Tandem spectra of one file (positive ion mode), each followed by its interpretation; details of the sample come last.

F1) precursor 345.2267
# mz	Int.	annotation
83.0857	100.00	C6H11+
55.0548	49.41	C4H7+
217.1434	46.88	C11H21O4+
111.0805	46.31	C7H11O+
97.1013	43.60	C7H13+
125.0962	42.26	C8H13O+
182.0531	23.62
129.0910	22.60	C7H13O2+
107.0857	21.84	C8H11+
181.0500	20.83	C9H9O4+
Ion formula probably C18H33O6+. Retention time: 3.9 min.

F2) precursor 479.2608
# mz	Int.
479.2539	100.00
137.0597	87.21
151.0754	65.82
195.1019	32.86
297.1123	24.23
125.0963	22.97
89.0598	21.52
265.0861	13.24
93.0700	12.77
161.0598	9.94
Small ions: 125.0963 C8H13O+, 93.0700 C7H9+, 89.0598 C4H9O2+. Commonly read as 89.0598 (polyethylene glycol unit), though other structures fit. Retention time: 4.0 min.

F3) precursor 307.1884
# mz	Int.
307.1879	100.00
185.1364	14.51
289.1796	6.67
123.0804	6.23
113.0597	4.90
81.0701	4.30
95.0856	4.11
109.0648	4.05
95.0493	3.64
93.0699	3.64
Small ions: 123.0804 C8H11O+, 113.0597 C6H9O2+, 109.0648 C7H9O+, 95.0856 C7H11+, 95.0493 C6H7O+, 93.0699 C7H9+, 81.0701 C6H9+. Retention time: 3.9 min.

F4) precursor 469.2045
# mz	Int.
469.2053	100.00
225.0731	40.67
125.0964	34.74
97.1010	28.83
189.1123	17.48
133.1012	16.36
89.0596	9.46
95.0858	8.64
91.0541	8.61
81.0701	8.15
Small ions: 133.1012 C10H13+, 125.0964 C8H13O+, 97.1010 C7H13+, 95.0858 C7H11+, 91.0541 C7H7+, 89.0596 C4H9O2+, 81.0701 C6H9+. Commonly read as 91.0541 (benzyl or tropylium), 89.0596 (polyethylene glycol unit), though other structures fit. Retention time: 4.0 min.

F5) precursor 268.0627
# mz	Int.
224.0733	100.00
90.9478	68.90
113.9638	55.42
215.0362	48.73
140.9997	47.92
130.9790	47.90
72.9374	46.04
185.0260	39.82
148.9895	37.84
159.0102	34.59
Reads as iron adduct ion (FeC11H18NO3+). Confidence 0.88. Retention time: 4.0 min.

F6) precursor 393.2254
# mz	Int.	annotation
393.2263	100.00	C20H34NaO6+ precursor
375.2150	11.54	C20H32NaO5+ (loss of H2O)
125.0960	4.59	C8H13O+
99.0441	4.14	C5H7O2+
335.1824	3.14	C17H28NaO5+ (loss of C3H6O)
163.1120	2.43	C11H15O+
137.0962	1.48	C9H13O+
95.0492	1.47	C6H7O+
205.1228	1.41	C13H17O2+
127.1119	1.40	C8H15O+
C20H34NaO6+; most likely C20H34O6 as [M+Na]+. No structure assigned. A better scan would help confirm this. Confidence 0.71. Retention time: 3.9 min.

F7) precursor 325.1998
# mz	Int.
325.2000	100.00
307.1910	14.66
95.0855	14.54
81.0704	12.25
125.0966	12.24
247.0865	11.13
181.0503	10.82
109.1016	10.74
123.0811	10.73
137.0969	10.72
Small ions: 137.0969 C9H13O+, 125.0966 C8H13O+, 123.0811 C8H11O+, 109.1016 C8H13+, 95.0855 C7H11+, 81.0704 C6H9+. Retention time: 4.0 min.

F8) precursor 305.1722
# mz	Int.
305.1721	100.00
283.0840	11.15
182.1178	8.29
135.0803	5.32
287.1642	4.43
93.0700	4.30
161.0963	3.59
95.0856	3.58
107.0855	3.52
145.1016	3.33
Small ions: 107.0855 C8H11+, 95.0856 C7H11+, 93.0700 C7H9+. Retention time: 3.9 min.

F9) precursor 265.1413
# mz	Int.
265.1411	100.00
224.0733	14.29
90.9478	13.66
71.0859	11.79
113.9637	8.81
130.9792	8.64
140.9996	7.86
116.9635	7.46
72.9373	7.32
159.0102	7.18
Ion formula probably C13H22NaO4+. A better scan would help confirm this. Retention time: 4.0 min.

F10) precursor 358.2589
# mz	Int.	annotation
209.1174	100.00
81.0701	86.72	C6H9+
95.0857	79.88	C7H11+
137.0597	76.76	C8H9O2+
295.1900	75.05	C17H27O4+ (loss of C2H9NO)
67.0546	64.16	C5H7+
125.0963	56.84	C8H13O+
327.1229	54.88
109.1013	34.86	C8H13+
328.1251	33.91
Ion formula probably C19H36NO5+. The call may need more than this one scan. Confidence 0.52. Retention time: 4.0 min.

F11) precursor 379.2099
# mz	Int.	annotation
379.2092	100.00	C19H32NaO6+ precursor
209.1169	11.94	C12H17O3+
125.0960	4.78	C8H13O+
93.0698	4.26	C7H9+
263.1258	4.12	C13H20NaO4+
119.0856	2.37	C9H11+
361.2001	2.34	C19H30NaO5+ (loss of H2O)
121.1012	2.32	C9H13+
125.0595	2.29	C7H9O2+
109.0647	2.26	C7H9O+
Ion formula probably C19H32NaO6+. Another ion of the same compound would help confirm this. Confidence 0.59. Retention time: 3.9 min.

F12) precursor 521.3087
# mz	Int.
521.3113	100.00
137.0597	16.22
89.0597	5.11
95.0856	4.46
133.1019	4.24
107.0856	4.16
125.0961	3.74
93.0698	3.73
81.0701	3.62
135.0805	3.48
Small ions: 135.0805 C9H11O+, 133.1019 C10H13+, 125.0961 C8H13O+, 107.0856 C8H11+, 95.0856 C7H11+, 93.0698 C7H9+, 89.0597 C4H9O2+, 81.0701 C6H9+. Commonly read as 89.0597 (polyethylene glycol unit), though other structures fit. Candidate ion formulas, none certain: C27H46NaO8+, score 0.12; C29H45O8+, score 0.12. Retention time: 4.0 min.

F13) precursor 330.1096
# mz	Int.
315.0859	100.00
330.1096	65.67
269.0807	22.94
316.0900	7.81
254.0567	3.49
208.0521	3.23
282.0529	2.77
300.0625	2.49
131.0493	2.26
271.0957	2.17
Likely metal adduct ion. Confidence 0.59. Retention time: 3.8 min.

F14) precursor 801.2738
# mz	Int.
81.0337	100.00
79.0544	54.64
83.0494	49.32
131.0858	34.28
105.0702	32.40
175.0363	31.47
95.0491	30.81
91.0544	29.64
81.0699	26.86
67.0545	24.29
Small ions: 131.0858 C10H11+, 105.0702 C8H9+, 95.0491 C6H7O+, 91.0544 C7H7+, 83.0494 C5H7O+, 81.0699 C6H9+, 81.0337 C5H5O+, 79.0544 C6H7+, 67.0545 C5H7+. Commonly read as 91.0544 (benzyl or tropylium), though other structures fit. Retention time: 4.0 min.

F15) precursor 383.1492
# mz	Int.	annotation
383.1501	100.00	C22H23O6+ precursor
123.0417	98.24
351.1228	37.01	C21H19O5+ (loss of CH4O)
337.1065	27.64	C20H17O5+ (loss of C2H6O)
291.1014	25.95	C19H15O3+ (loss of C3H8O3)
352.1300	23.27	C21H20O5+•
368.1259	23.14	C21H20O6+•
167.0689	22.09
323.1273	20.06	C20H19O4+ (loss of C2H4O2)
97.0647	17.07	C6H9O+
Ion formula probably C22H23O6+. Confidence 0.81. Retention time: 3.8 min.

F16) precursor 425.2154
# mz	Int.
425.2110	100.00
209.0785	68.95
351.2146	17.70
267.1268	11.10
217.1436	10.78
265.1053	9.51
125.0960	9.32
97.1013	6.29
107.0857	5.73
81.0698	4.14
Precursor loses C2H2O3 to 351.2146. Small ions: 125.0960 C8H13O+, 107.0857 C8H11+, 97.1013 C7H13+, 81.0698 C6H9+. Retention time: 4.1 min.

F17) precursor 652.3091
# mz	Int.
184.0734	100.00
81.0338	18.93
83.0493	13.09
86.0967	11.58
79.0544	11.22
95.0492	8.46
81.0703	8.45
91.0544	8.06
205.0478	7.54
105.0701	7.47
Candidate ion formulas, none certain: C29H51NO13P+, score 0.72; C34H47NNaO10+, score 0.19. Under C29H51NO13P+: main product ions: 205.0478 C4H14O7P+, 184.0734 C5H15NO4P+, 105.0701 C8H9+, 95.0492 C6H7O+, 91.0544 C7H7+, 86.0967 C5H12N+, 83.0493 C5H7O+, 81.0703 C6H9+, 81.0338 C5H5O+, 79.0544 C6H7+. Retention time: 4.0 min.

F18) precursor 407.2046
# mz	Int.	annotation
407.2039	100.00	C20H32NaO7+ precursor
251.1254	82.91	C12H20NaO4+
293.1353	12.71	C14H22NaO5+
233.1148	10.33	C12H18NaO3+
389.1909	8.80
107.0490	6.34	C7H7O+
208.0733	6.15
181.0496	5.95	C9H9O4+
252.1291	5.08
265.1416	4.97	C13H22NaO4+
Ion formula probably C20H32NaO7+. Confidence 0.71. Retention time: 3.8 min.

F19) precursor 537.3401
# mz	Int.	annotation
89.0598	100.00
133.0859	49.06
73.0287	25.74	C3H5O2+
87.0442	19.96	C4H7O2+
102.0675	17.17
137.0599	14.86	C8H9O2+
80.0545	9.86
177.1121	9.64
107.0493	7.12	C7H7O+
79.0544	6.54	C6H7+
Ion formula probably C30H49O8+. A better scan would help confirm this. Confidence 0.77. Retention time: 3.9 min.
Ranked candidates for C30H48O8 [M+H]+: Pladienolide B, CCC(O)C(C)C1OC1CC(C)C=CC=C(C)C1OC(=O)CC(O)CCC(C)(O)C(OC(C)=O)C=CC1C: 6%; CC(=O)OC1C=CC(C)C(C(C)=CC=CC(C)CC=CC(C)C(O)C(C)O)OC(=O)CC(O)CCC1(C)O: 5%; CCC(O)C(C)C(=O)OCC(C)C=CC=C(C)C1OC(=O)CC(C)CCC(C)(O)C(OC(C)=O)C=CC1C: 4%; something else: 85%

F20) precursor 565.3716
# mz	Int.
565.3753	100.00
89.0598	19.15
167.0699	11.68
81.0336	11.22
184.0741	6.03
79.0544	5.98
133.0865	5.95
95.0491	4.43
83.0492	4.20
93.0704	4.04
Small ions: 133.0865 C6H13O3+, 95.0491 C6H7O+, 93.0704 C7H9+, 89.0598 C4H9O2+, 83.0492 C5H7O+, 81.0336 C5H5O+, 79.0544 C6H7+. Commonly read as 133.0865 (polyethylene glycol unit), 89.0598 (polyethylene glycol unit), though other structures fit. Candidate ion formulas, none certain: C32H53O8+, score 0.19. Retention time: 3.9 min.

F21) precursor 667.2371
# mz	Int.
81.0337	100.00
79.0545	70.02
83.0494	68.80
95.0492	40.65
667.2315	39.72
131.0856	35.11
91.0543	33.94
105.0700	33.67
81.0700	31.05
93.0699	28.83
Candidate ion formulas, none certain: C35H39O13+, score 0.59. Top candidate: [M+H]+ of C35H38O13. Under C35H39O13+: peaks explained: 131.0856 C10H11+, 105.0700 C8H9+, 95.0492 C6H7O+, 93.0699 C7H9+, 91.0543 C7H7+, 83.0494 C5H7O+, 81.0700 C6H9+, 81.0337 C5H5O+, 79.0545 C6H7+. Retention time: 4.0 min.

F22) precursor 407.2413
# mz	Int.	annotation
407.2420	100.00	C23H35O6+ precursor
333.2030	5.74
107.0853	5.44	C8H11+
251.1253	5.39
105.0700	4.76	C8H9+
153.0910	4.75	C9H13O2+
89.0599	4.43
125.0963	4.40	C8H13O+
95.0491	4.34	C6H7O+
131.0853	3.98	C10H11+
Ion formula probably C23H35O6+. Confidence 0.60. Retention time: 4.0 min.

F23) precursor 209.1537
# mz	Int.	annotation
149.0598	100.00
121.0648	76.17	C8H9O+ (loss of C5H12O)
151.1119	69.38	C10H15O+ (loss of C3H6O)
125.0598	65.33	C7H9O2+ (loss of C6H12)
123.0805	55.08	C8H11O+ (loss of C5H10O)
209.1534	53.56	C13H21O2+ precursor
177.0548	52.78
121.1012	51.56	C9H13+ (loss of C4H8O2)
106.0414	41.75	C7H6O+•
93.0699	38.48	C7H9+
C13H21O2+; most likely C13H20O2 as [M+H]+. No structure assigned. Confidence 0.91. Retention time: 4.1 min.

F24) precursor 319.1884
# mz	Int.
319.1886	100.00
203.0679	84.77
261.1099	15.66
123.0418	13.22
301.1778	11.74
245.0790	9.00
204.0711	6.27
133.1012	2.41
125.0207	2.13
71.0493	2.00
Precursor loses H2O to 301.1778. Retention time: 4.0 min.

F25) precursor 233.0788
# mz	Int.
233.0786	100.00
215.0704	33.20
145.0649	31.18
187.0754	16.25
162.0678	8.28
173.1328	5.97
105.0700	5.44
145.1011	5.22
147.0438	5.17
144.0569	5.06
Ion formula probably C11H14NaO4+. A better scan would help confirm this. Retention time: 4.0 min.

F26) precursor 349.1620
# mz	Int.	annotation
349.1622	100.00	C17H26NaO6+ precursor
107.0492	29.97	C7H7O+
173.0599	19.48	C11H9O2+
181.0495	9.57	C9H9O4+
133.0650	4.06	C9H9O+
147.0806	4.00	C10H11O+
145.0649	3.26	C10H9O+
99.0441	3.11	C5H7O2+
109.0648	2.55	C7H9O+
187.1117	2.44	C13H15O+
Ion formula probably C17H26NaO6+. Another ion of the same compound would help confirm this. Confidence 0.55. Retention time: 3.8 min.

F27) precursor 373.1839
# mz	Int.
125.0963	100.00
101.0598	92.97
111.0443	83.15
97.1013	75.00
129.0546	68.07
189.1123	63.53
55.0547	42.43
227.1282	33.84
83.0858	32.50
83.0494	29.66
Small ions: 129.0546 C6H9O3+, 125.0963 C8H13O+, 111.0443 C6H7O2+, 101.0598 C5H9O2+, 97.1013 C7H13+, 83.0858 C6H11+, 83.0494 C5H7O+, 55.0547 C4H7+. Candidate ion formulas, none certain: C18H29O8+, score 0.33. Retention time: 3.9 min.

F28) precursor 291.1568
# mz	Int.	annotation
291.1566	100.00	C15H24NaO4+ precursor
233.1153	15.37	C12H18NaO3+ (loss of C3H6O)
273.1853	11.07
149.0964	9.67	C10H13O+
163.1117	8.87	C11H15O+
83.0493	8.86	C5H7O+
123.0418	8.81	C5H8NaO2+
175.0734	8.51	C9H12NaO2+
132.0545	8.18
119.0854	7.50	C9H11+
Ion formula probably C15H24NaO4+. Confidence 0.54. Retention time: 4.0 min.

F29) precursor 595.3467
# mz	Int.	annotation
595.3471	100.00	C32H51O10+ precursor
83.0493	36.89	C5H7O+
81.0337	29.05	C5H5O+
73.0286	24.66	C3H5O2+
79.0546	21.13	C6H7+
89.0601	18.68	C4H9O2+
181.0491	13.98	C9H9O4+
95.0492	12.45	C6H7O+
107.0491	10.04	C7H7O+
184.0732	9.25	C9H12O4+•
Ion formula probably C32H51O10+. Confidence 0.57. Retention time: 3.9 min.
Ranked candidates for C32H50O10 [M+H]+: Irijimaside B, C=CCCC=CC=CC1CC(C)=CC(OC)CC2CC(OC3OC(C)C(O)C(OC)C3OC)CC(O)(O2)C(C)C(=O)O1: 14%; Irijimaside C, C=CCCC=CC=CC1CC(C)=CC(OC)CC2OC(O)(CC(=O)O1)CC(OC1OC(C)C(O)C(OC)C1OC)C2C: 7%; something else: 79%

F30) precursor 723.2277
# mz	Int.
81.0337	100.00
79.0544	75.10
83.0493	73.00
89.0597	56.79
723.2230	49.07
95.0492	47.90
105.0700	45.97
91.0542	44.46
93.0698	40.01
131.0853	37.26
Candidate ion formulas, none certain: C37H39O15+, score 0.61; C25H43N2O22+, score 0.13. Top candidate: [M+H]+ of C37H38O15. Under C37H39O15+: fragments: 131.0853 C10H11+, 105.0700 C8H9+, 95.0492 C6H7O+, 93.0698 C7H9+, 91.0542 C7H7+, 89.0597 C4H9O2+, 83.0493 C5H7O+, 81.0337 C5H5O+, 79.0544 C6H7+. Retention time: 3.9 min.

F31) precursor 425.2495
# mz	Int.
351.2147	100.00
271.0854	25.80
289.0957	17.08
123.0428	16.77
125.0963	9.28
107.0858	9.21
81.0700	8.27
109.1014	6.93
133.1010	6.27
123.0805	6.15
Small ions: 133.1010 C10H13+, 125.0963 C8H13O+, 123.0805 C8H11O+, 109.1014 C8H13+, 107.0858 C8H11+, 81.0700 C6H9+. Retention time: 4.0 min.

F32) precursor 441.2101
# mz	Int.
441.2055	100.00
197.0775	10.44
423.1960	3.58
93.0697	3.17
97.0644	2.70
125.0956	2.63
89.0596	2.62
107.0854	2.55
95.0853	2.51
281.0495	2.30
Small ions: 107.0854 C8H11+, 95.0853 C7H11+, 93.0697 C7H9+, 89.0596 C4H9O2+. Commonly read as 89.0596 (polyethylene glycol unit), though other structures fit. Retention time: 3.8 min.

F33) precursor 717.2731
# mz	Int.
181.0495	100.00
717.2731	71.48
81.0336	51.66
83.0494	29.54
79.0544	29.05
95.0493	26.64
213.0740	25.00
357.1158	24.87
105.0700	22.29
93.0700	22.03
Small ions: 105.0700 C8H9+, 95.0493 C6H7O+, 93.0700 C7H9+, 83.0494 C5H7O+, 81.0336 C5H5O+, 79.0544 C6H7+. Candidate ion formulas, none certain: C34H46NaO15+, score 0.24. Retention time: 3.9 min.

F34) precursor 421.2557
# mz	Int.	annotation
123.0419	100.00	C5H8NaO2+
95.0493	86.77	C6H7O+
125.0963	86.23	C8H13O+
109.0648	84.47	C7H9O+
59.0497	83.66	C3H7O+
123.0808	80.35	C8H11O+
107.0856	79.61	C8H11+
99.0443	73.26	C5H7O2+
93.0698	71.37	C7H9+
137.0964	70.16	C9H13O+
Ion formula probably C22H38NaO6+. Confidence 0.57. Retention time: 4.0 min.

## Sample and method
Mass spectrometer: Q Exactive
Method: C18 RP-UHPLC Q Exactive positive
Run type: blank
Project: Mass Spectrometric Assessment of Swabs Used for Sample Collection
